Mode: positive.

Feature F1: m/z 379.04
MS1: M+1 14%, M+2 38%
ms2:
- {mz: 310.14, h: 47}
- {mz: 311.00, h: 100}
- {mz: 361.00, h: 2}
Likely inorganic or metal-containing ion. This scan alone may not settle the call. Retention 530 s. CE 35.

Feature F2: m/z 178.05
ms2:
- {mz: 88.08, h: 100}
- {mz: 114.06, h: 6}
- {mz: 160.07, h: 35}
Ion formula probably C6H12NO3S+. This scan alone may not settle the call. Retention 531 s. CE 35.

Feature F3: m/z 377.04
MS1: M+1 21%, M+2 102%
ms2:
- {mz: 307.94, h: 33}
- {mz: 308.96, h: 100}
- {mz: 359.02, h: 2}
Likely inorganic or metal-containing ion. Retention 531 s. CE 35.

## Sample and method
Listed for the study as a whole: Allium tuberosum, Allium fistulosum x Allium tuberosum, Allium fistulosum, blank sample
Acquired on: LTQ-FT (Thermo Fisher Scientific)
Sample: organism: Allium fistulosum; tissue: leaf; cultivar: Nissatonegi
Dataset: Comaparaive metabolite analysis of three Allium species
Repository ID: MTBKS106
